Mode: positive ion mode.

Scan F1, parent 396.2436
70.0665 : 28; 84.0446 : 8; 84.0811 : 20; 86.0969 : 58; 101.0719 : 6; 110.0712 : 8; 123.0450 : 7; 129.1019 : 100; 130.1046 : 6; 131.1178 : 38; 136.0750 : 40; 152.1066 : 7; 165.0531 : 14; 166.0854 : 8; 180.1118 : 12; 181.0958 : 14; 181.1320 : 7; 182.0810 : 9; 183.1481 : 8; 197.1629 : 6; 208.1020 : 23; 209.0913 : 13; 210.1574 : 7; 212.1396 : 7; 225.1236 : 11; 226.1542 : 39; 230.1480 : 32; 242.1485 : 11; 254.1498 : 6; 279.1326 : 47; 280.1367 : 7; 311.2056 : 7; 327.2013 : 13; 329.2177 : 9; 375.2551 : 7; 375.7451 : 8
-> Small ions: 123.0450 C7H7O2+, 110.0712 C5H8N3+, 101.0719 C4H9N2O+, 86.0969 C5H12N+, 84.0811 C5H10N+, 84.0446 C4H6NO+. Possible markers: 86.0969 (leucine or isoleucine immonium), 84.0811 (lysine or pipecolate immonium). Eluted at 3.4 min.

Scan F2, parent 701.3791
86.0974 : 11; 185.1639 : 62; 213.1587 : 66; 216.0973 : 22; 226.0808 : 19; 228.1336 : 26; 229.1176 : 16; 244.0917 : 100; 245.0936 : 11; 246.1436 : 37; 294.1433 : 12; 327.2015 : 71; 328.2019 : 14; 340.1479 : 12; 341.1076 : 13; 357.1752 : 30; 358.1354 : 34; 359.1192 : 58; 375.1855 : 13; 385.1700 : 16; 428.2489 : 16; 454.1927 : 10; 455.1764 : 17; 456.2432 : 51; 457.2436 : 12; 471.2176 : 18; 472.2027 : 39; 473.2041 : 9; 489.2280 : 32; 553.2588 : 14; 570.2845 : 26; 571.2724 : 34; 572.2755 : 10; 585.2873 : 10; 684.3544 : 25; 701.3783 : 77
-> Losses from the precursor: NH3 to 684.3544. Small ions: 86.0974 C5H12N+. Eluted at 3.5 min.

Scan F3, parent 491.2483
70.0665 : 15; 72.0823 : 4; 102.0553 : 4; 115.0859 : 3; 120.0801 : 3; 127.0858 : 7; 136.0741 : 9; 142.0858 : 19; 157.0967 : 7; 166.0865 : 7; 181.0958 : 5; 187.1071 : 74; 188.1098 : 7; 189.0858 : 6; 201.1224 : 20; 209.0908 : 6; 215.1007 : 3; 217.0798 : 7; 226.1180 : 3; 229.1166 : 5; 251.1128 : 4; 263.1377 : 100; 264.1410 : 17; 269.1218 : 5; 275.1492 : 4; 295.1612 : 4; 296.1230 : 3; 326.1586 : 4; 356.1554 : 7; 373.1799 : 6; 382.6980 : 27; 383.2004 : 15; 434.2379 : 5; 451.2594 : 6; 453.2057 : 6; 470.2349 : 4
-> Ion formula probably C24H35N4O7+. A better scan would help confirm this. Eluted at 3.6 min.

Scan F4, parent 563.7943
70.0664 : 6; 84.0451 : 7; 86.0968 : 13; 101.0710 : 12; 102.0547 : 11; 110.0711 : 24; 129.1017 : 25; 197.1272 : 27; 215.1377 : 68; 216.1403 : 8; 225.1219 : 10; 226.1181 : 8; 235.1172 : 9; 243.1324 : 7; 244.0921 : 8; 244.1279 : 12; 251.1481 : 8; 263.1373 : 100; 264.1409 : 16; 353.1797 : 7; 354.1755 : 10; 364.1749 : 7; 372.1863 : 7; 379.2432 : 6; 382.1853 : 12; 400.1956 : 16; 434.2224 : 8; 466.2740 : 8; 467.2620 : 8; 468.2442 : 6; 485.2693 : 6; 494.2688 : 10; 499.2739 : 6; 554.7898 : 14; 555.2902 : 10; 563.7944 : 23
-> Small ions: 110.0711 C5H8N3+, 102.0547 C4H8NO2+, 101.0710 C4H9N2O+, 86.0968 C5H12N+, 84.0451 C4H6NO+. Possible markers: 110.0711 (histidine immonium). Eluted at 3.7 min.

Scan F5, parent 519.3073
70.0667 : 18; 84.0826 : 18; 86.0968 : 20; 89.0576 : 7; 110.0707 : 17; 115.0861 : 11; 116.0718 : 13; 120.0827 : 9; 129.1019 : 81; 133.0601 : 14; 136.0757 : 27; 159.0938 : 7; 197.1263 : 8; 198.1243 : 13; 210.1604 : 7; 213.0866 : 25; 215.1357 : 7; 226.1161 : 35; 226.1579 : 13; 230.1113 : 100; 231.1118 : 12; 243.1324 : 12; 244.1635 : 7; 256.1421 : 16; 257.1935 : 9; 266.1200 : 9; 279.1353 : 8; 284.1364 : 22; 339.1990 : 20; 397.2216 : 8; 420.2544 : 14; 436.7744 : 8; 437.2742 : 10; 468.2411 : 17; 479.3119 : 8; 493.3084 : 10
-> Small ions: 116.0718 C5H10NO2+, 86.0968 C5H12N+. Possible markers: 86.0968 (leucine or isoleucine immonium). Eluted at 3.8 min.

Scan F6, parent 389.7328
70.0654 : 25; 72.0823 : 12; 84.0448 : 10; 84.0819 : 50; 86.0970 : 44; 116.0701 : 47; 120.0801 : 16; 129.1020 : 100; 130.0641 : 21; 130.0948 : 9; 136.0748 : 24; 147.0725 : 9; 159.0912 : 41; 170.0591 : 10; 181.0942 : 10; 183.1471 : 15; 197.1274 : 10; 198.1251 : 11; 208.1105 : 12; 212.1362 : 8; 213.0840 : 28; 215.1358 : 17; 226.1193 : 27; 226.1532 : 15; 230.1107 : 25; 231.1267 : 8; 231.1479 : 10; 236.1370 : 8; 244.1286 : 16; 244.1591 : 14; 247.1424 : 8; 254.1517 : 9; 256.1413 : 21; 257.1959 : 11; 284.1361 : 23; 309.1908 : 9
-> Small ions: 86.0970 C5H12N+, 84.0819 C5H10N+, 84.0448 C4H6NO+, 70.0654 C4H8N+. Possible markers: 86.0970 (leucine or isoleucine immonium), 84.0819 (lysine or pipecolate immonium), 70.0654 (proline immonium). Eluted at 3.8 min.

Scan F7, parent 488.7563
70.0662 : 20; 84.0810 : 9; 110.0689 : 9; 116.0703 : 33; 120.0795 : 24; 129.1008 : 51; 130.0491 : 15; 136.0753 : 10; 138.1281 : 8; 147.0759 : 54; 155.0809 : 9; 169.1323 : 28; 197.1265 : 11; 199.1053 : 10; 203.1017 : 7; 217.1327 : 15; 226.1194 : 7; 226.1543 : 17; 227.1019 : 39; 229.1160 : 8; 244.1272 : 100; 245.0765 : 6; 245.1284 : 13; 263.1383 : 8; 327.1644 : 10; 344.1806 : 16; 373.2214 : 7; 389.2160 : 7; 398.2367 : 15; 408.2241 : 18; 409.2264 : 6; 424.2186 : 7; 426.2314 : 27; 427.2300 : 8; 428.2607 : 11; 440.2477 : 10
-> Small ions: 138.1281 C9H16N+, 116.0703 C5H10NO2+, 84.0810 C5H10N+, 70.0662 C4H8N+. Possible markers: 70.0662 (proline immonium). Eluted at 3.8 min.

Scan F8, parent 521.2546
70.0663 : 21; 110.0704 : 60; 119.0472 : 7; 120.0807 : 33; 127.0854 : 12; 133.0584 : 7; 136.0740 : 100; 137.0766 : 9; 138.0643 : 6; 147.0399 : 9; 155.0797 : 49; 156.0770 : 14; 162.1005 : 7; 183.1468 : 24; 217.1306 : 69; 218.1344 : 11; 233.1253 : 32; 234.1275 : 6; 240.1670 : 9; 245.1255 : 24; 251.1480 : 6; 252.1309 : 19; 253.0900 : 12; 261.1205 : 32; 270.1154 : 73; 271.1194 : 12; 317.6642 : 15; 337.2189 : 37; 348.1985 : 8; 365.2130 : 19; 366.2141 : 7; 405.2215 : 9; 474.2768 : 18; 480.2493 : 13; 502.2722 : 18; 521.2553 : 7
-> Small ions: 156.0770 C6H10N3O2+, 120.0807 C8H10N+. Possible markers: 120.0807 (phenylalanine immonium). Eluted at 3.9 min.

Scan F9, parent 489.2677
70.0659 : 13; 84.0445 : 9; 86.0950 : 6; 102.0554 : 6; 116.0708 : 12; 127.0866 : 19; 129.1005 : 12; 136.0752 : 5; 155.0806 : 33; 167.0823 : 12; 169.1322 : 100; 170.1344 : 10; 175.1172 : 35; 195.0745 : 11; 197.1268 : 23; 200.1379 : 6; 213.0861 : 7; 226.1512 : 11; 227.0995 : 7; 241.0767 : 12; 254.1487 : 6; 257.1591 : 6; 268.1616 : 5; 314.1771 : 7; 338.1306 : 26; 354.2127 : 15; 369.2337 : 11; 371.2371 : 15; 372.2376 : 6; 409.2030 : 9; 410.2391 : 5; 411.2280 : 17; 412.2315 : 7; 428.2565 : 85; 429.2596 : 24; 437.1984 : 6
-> Ion formula probably C20H37N6O8+. The call may need more than this one scan. Eluted at 3.9 min.
Possible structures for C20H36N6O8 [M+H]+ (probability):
  CC(C)C(NC(=O)C(CC(=O)O)NC(=O)C(CCCCN)NC(=O)C(N)CCC(N)=O)C(=O)O (in silico) (0.11)
  not listed (0.89)
Fragment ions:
  70.0659 = C4H8N+
  84.0445 = C4H6NO+
  102.0554 = C4H8NO2+
  116.0708 = C5H10NO2+
  127.0866 = C6H11N2O+
  155.0806 = C5H9N5O+•
  167.0823 = C8H11N2O2+
  226.1512 = C6H20N5O4+
  227.0995 = C5H15N4O6+
  241.0767 = C17H9N2+
  257.1591 = C6H21N6O5+
  268.1616 = C8H22N5O5+
  338.1306 = C10H20N5O8+
  354.2127 = C15H32NO8+

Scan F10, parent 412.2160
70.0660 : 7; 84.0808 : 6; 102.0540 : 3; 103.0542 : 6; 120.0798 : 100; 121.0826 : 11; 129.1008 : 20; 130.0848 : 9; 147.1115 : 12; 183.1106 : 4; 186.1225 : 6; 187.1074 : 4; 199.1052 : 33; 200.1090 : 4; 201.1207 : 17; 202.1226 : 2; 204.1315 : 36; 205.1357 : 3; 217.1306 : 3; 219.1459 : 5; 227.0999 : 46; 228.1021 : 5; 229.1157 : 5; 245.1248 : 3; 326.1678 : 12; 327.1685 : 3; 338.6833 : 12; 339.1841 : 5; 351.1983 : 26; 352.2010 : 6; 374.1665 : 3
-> Small ions: 103.0542 C8H7+, 84.0808 C5H10N+, 70.0660 C4H8N+. Eluted at 3.9 min.

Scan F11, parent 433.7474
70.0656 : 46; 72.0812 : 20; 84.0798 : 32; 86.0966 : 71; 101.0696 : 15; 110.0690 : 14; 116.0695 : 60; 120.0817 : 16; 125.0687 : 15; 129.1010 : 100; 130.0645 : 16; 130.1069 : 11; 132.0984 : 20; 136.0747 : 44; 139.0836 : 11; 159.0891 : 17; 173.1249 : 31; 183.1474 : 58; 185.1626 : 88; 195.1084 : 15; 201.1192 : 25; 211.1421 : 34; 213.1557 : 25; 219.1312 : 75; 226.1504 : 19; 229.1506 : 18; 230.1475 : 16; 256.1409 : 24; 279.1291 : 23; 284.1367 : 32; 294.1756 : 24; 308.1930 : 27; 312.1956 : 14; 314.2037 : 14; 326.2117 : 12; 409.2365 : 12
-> Small ions: 120.0817 C8H10N+, 86.0966 C5H12N+, 72.0812 C4H10N+, 70.0656 C4H8N+. Possible markers: 120.0817 (phenylalanine immonium), 86.0966 (leucine or isoleucine immonium), 70.0656 (proline immonium). Eluted at 3.9 min.

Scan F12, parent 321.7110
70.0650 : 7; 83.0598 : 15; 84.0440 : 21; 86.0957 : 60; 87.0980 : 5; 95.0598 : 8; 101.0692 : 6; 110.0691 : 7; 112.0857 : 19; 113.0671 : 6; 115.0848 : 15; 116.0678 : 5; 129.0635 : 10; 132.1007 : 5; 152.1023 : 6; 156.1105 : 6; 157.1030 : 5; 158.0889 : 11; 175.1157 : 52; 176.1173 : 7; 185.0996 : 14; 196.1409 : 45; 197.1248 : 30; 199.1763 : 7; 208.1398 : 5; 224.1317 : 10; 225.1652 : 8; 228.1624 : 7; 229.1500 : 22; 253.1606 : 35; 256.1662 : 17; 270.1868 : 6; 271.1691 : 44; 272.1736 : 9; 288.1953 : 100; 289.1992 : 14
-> Small ions: 84.0440 C4H6NO+, 70.0650 C4H8N+. Possible markers: 84.0440 (glutamate or glutamine fragment). Eluted at 3.9 min.

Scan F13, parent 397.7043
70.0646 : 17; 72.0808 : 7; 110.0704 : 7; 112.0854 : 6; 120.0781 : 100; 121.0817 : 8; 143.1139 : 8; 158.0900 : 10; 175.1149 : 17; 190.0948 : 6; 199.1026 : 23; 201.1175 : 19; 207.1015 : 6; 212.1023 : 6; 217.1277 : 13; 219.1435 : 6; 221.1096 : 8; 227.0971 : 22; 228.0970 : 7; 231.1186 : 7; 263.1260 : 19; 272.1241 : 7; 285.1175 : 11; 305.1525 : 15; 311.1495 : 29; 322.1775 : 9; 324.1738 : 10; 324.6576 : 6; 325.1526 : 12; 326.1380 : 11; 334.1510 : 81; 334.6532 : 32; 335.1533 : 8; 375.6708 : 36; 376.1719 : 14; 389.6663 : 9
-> Small ions: 72.0808 C4H10N+, 70.0646 C4H8N+. Possible markers: 70.0646 (proline immonium). Eluted at 3.9 min.

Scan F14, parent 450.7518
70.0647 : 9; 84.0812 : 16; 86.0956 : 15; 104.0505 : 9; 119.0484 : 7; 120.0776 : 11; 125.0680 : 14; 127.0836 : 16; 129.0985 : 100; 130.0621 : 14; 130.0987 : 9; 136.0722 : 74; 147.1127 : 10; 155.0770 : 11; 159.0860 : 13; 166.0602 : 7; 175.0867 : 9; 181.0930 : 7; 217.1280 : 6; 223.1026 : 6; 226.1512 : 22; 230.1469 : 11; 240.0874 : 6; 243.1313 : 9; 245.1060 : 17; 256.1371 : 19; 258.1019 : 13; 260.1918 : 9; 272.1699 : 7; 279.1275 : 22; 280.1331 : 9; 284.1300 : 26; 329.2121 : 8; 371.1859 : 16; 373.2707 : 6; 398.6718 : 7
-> Small ions: 147.1127 C6H15N2O2+, 104.0505 C7H6N+, 84.0812 C5H10N+, 70.0647 C4H8N+. Possible markers: 84.0812 (lysine or pipecolate immonium). Eluted at 3.9 min.

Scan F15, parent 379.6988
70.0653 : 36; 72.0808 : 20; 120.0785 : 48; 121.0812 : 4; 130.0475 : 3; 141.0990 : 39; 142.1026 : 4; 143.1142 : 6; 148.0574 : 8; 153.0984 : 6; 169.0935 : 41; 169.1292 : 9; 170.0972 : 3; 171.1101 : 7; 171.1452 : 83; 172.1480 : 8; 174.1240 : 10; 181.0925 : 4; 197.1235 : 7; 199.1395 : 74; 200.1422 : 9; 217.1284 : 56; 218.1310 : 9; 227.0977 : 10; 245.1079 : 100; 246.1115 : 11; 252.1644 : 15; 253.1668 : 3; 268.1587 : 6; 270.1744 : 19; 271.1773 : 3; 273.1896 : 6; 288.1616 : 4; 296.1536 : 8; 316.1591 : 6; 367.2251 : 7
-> Small ions: 174.1240 C7H16N3O2+, 72.0808 C4H10N+, 70.0653 C4H8N+. Possible markers: 70.0653 (proline immonium). Eluted at 3.9 min.

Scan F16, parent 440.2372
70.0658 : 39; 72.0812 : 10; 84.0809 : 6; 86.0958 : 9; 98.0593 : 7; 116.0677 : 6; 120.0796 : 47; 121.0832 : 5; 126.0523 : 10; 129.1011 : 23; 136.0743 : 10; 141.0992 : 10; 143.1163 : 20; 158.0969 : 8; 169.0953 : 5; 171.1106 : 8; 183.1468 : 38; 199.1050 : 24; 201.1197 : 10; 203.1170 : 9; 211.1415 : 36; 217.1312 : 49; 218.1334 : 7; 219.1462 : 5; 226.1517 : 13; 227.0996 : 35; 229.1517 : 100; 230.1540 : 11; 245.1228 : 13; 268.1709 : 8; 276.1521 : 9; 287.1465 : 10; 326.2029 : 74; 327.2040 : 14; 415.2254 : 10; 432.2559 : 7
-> Small ions: 158.0969 C11H12N+, 84.0809 C5H10N+, 72.0812 C4H10N+, 70.0658 C4H8N+. Possible markers: 70.0658 (proline immonium). Eluted at 3.9 min.

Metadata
Source given for the study: food metagenome
Instrument: maXis
Run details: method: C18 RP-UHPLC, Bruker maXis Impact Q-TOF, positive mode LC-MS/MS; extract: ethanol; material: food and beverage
Study: Global Foodomics dataset 3500
Tags: food
Accession: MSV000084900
